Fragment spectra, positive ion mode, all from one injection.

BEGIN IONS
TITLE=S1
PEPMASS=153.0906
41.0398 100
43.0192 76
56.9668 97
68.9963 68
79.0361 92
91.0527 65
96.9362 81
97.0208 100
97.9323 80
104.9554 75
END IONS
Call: Ion formula C9H13O2+; adduct and structure open. Much of the strong signal is not assigned to this ion.

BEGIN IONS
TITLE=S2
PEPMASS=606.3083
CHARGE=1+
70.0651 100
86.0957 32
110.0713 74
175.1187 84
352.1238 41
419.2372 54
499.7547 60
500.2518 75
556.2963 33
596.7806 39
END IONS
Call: Small ions: 86.0957 C5H12N+, 70.0651 C4H8N+. Possible markers: 86.0957 (leucine or isoleucine immonium), 70.0651 (proline immonium). Formula: undetermined. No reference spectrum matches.

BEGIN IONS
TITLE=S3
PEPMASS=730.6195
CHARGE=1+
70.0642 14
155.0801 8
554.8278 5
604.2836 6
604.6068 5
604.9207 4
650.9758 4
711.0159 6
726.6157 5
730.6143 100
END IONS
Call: Small ions: 70.0642 C4H8N+. Possible markers: 70.0642 (proline immonium). Formula: undetermined. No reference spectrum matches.

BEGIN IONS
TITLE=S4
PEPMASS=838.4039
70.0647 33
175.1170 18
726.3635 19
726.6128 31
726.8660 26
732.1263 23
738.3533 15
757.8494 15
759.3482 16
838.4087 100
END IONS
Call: Small ions: 70.0647 C4H8N+. Possible markers: 70.0647 (proline immonium). Formula: undetermined. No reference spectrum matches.

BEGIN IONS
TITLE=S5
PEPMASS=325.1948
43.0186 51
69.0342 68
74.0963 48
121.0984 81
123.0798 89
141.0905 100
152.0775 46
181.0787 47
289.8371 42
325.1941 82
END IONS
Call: Small ions: 74.0963 C4H12N+, 69.0342 C4H5O+, 43.0186 C2H3O+. Formula: undetermined. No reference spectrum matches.

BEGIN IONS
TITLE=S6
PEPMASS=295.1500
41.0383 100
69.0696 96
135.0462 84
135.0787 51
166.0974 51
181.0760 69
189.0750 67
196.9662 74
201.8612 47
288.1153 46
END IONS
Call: Small ions: 69.0696 C5H9+, 41.0383 C3H5+. Formula: undetermined. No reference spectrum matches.

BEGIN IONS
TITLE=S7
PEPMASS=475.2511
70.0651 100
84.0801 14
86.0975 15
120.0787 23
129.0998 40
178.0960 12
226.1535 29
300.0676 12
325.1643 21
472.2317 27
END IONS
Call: Small ions: 84.0801 C5H10N+, 70.0651 C4H8N+. Possible markers: 70.0651 (proline immonium). Formula: undetermined. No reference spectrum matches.

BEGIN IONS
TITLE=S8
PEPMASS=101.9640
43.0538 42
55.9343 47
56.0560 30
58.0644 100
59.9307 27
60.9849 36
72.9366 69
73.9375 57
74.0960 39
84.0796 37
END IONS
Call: Formula: undetermined. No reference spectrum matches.

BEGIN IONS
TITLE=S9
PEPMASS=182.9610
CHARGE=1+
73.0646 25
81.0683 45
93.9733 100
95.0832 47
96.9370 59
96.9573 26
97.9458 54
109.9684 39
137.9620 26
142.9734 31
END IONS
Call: Formula: undetermined. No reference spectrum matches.

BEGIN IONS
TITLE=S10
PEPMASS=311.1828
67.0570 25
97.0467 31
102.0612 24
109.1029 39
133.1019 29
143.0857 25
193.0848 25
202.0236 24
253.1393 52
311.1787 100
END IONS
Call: Small ions: 143.0857 C11H11+. Formula: undetermined. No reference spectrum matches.

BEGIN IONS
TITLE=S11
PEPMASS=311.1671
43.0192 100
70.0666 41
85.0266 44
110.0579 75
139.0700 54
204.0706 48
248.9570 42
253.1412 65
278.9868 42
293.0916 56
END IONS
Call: Formula: undetermined. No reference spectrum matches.

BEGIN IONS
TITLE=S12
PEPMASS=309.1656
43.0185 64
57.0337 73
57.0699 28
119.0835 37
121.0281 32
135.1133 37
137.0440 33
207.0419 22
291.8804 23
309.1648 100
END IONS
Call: Small ions: 57.0699 C4H9+, 57.0337 C3H5O+, 43.0185 C2H3O+. Formula: undetermined. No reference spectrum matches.

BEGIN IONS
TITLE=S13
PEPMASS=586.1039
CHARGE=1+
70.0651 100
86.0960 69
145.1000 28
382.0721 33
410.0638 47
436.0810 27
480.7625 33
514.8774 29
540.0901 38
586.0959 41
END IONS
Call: Small ions: 86.0960 C5H12N+, 70.0651 C4H8N+. Possible markers: 86.0960 (leucine or isoleucine immonium), 70.0651 (proline immonium). Formula: undetermined. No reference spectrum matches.

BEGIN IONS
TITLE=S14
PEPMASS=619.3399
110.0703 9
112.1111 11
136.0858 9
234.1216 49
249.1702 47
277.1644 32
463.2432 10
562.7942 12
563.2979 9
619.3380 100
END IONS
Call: Small ions: 112.1111 C7H14N+, 110.0703 C5H8N3+. Possible markers: 110.0703 (histidine immonium). Formula: undetermined. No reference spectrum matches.

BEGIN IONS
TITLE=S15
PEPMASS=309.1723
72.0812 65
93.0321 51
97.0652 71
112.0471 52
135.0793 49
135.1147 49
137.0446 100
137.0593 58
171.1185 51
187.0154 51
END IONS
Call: Small ions: 97.0652 C6H9O+, 72.0812 C4H10N+. Formula: undetermined. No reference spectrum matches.

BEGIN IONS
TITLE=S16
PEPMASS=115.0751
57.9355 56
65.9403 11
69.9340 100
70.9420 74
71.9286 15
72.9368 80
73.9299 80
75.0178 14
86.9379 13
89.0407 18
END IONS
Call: Formula: undetermined. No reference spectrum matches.

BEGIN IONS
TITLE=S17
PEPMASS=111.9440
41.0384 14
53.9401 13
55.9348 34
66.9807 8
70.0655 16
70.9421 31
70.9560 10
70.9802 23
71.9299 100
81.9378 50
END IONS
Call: Reads as inorganic or metal-containing ion.

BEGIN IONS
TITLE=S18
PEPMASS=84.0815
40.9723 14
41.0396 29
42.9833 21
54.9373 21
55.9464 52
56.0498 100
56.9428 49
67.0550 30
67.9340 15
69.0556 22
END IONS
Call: Mass differences fit NH3 to 67.0550, C2H4 to 56.0498. Small ions: 56.0498 C3H6N+. Formula: undetermined. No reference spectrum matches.

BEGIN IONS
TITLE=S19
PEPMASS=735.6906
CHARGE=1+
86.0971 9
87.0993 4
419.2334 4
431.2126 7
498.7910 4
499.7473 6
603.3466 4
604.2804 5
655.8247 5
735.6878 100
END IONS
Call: Small ions: 86.0971 C5H12N+. Possible markers: 86.0971 (leucine or isoleucine immonium). Formula: undetermined. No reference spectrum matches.

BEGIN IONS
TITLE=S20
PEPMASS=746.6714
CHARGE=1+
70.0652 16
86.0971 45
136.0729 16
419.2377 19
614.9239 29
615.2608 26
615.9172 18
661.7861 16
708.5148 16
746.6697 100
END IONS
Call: Small ions: 86.0971 C5H12N+, 70.0652 C4H8N+. Possible markers: 86.0971 (leucine or isoleucine immonium), 70.0652 (proline immonium). Formula: undetermined. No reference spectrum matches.

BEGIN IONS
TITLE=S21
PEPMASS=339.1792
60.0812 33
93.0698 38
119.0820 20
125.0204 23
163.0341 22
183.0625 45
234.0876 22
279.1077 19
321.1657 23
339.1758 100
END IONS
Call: Small ions: 93.0698 C7H9+, 60.0812 C3H10N+. Formula: undetermined. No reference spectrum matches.

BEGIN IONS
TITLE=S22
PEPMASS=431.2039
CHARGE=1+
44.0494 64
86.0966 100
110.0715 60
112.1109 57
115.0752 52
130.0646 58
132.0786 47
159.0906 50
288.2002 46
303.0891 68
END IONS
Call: Small ions: 130.0646 C9H8N+, 115.0752 C6H11O2+, 86.0966 C5H12N+, 44.0494 C2H6N+. Possible markers: 130.0646 (indole methylene), 86.0966 (leucine or isoleucine immonium). Formula: undetermined. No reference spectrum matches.

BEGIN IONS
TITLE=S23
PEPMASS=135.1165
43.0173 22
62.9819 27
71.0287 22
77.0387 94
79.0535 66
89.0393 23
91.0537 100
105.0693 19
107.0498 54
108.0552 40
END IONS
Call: Ion formula C10H15+; adduct and structure open. Much of the strong signal is not assigned to this ion.

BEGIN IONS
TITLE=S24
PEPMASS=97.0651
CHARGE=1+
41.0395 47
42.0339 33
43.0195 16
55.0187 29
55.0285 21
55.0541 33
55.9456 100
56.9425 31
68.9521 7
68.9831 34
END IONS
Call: Tentative composition C6H9O+. The call may need more than this one scan. Much of the strong signal is not assigned to this ion.

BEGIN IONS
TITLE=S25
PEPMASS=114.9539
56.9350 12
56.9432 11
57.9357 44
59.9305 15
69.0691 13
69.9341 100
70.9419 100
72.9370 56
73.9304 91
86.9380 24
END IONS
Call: Reads as inorganic or metal-containing ion.

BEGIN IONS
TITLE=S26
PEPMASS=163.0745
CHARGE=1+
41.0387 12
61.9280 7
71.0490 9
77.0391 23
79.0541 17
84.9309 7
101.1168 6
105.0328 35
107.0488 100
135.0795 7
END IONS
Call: C10H11O2+; most likely C10H10O2 as [M+H]+. No structure assigned.
Assigned peaks: 41.0387: C3H5+; 71.0490: C4H7O+ loss of C6H4O; 77.0391: C6H5+ loss of C4H6O2; 79.0541: C6H7+ loss of C4H4O2; 105.0328: C7H5O+ loss of C3H6O; 107.0488: C7H7O+ loss of C3H4O; 135.0795: C9H11O+ loss of CO

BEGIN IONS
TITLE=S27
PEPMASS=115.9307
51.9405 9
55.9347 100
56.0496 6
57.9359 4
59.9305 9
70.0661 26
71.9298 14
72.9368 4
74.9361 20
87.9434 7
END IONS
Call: Reads as inorganic or metal-containing ion.

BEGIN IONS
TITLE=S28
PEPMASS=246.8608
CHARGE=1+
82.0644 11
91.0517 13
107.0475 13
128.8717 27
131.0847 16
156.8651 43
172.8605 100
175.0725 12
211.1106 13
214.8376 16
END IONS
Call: Mass differences fit C2H2O3 to 172.8605. Formula: undetermined. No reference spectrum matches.

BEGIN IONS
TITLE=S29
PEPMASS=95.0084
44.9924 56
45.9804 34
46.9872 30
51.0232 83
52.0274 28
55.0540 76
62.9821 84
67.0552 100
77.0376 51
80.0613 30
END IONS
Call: Mass differences fit CH4O to 62.9821. Formula: undetermined. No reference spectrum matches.

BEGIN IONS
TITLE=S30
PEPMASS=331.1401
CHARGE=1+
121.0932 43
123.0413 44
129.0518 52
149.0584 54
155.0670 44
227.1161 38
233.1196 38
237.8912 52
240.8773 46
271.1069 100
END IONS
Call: Formula: undetermined. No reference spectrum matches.

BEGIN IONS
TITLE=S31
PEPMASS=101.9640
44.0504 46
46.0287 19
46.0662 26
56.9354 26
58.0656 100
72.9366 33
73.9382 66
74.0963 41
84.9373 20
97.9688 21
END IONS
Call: Mass differences fit NH3 to 84.9373. Formula: undetermined. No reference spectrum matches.

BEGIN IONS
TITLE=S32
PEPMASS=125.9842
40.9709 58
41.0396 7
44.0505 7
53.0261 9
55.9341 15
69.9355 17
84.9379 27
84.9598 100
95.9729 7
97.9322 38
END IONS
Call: Reads as inorganic or metal-containing ion.

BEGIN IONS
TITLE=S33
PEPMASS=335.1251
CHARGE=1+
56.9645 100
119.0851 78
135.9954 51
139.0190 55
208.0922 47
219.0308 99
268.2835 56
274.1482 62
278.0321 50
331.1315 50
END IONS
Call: Small ions: 119.0851 C9H11+. Formula: undetermined. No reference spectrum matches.

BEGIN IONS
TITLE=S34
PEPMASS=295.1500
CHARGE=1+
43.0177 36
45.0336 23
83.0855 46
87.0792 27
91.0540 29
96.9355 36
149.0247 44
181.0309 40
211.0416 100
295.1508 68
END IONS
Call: Small ions: 91.0540 C7H7+, 83.0855 C6H11+, 45.0336 C2H5O+, 43.0177 C2H3O+. Possible markers: 91.0540 (benzyl or tropylium). Formula: undetermined. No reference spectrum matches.

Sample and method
Species: Homo sapiens
Acquired on: 6545 Q-TOF LC/MS
Study: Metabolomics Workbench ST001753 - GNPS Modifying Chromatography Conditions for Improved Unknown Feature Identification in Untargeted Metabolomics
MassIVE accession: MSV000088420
